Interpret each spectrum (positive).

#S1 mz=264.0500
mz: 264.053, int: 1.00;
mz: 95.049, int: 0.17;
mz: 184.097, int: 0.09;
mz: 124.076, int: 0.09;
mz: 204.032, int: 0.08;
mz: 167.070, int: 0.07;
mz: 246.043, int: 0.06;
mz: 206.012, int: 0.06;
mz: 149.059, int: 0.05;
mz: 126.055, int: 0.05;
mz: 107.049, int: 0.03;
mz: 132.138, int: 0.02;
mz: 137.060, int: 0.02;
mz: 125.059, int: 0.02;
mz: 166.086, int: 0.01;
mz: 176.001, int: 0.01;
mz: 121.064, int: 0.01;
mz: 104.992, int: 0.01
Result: Ion formula probably C9H14NO6S+. tR 2.9 min.
Peaks: 95.049 C6H7O+ | 107.049 C7H7O+ | 121.064 C8H9O+ | 124.076 C7H10NO+ | 125.059 C7H9O2+ | 126.055 C6H8NO2+ | 137.060 C8H9O2+ | 166.086 C9H12NO2+ | 167.070 C9H11O3+ | 176.001 C5H6NO4S+ | 184.097 C9H14NO3+ | 204.032 C7H10NO4S+ | 206.012 C6H8NO5S+ | 246.043 C9H12NO5S+ | 264.053 C9H14NO6S+ precursor

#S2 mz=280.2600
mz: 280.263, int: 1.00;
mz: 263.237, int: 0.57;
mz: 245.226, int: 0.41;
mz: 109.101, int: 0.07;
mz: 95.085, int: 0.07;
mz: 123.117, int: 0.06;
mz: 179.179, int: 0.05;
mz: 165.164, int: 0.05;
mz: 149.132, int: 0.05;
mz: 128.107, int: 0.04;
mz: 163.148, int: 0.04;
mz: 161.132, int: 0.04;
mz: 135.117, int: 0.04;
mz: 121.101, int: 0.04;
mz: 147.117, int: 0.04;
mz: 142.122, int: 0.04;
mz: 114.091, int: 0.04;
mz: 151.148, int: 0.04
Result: Ion formula probably C18H34NO+. tR 5.6 min.
Peaks: 95.085 C7H11+ | 109.101 C8H13+ | 114.091 C6H12NO+ | 121.101 C9H13+ | 123.117 C9H15+ | 128.107 C7H14NO+ | 135.117 C10H15+ | 142.122 C8H16NO+ | 147.117 C11H15+ | 149.132 C11H17+ | 151.148 C11H19+ | 163.148 C12H19+ | 165.164 C12H21+ | 179.179 C13H23+ | 245.226 C18H29+ | 263.237 C18H31O+ | 280.263 C18H34NO+ precursor

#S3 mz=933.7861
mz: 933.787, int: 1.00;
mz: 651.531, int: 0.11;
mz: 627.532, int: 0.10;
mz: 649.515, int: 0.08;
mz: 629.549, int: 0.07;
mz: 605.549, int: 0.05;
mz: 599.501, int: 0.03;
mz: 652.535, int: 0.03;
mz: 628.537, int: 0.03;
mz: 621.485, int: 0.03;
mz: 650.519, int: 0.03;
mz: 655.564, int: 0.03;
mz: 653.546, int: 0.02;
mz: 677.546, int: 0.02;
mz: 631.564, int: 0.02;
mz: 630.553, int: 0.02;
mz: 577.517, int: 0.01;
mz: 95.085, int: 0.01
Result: Ion formula probably C59H106NaO6+. tR 28.5 min.
Peaks: 95.085 C7H11+ | 577.517 C37H69O4+ | 605.549 C39H73O4+ | 621.485 C39H66NaO4+ | 629.549 C41H73O4+ | 631.564 C41H75O4+ | 649.515 C41H70NaO4+ | 653.546 C41H74NaO4+ | 677.546 C43H74NaO4+ | 933.787 C59H106NaO6+ precursor

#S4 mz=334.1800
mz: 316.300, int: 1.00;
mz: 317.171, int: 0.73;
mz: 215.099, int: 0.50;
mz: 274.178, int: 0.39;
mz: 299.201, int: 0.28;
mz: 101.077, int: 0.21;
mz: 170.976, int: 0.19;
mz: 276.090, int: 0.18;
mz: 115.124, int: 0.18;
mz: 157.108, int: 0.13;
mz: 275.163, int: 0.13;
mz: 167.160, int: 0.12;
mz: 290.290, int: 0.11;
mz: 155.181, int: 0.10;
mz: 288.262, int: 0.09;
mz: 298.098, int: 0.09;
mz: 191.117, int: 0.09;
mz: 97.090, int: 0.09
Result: Unknown. tR 32.4 min.

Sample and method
Species: Homo sapiens
MS platform: LTQ Velos ETD
This injection: method: LC-MS/MS lipidomics positive mode; material: blood plasma; clinical group: reference population, no known metabolic disease
Study: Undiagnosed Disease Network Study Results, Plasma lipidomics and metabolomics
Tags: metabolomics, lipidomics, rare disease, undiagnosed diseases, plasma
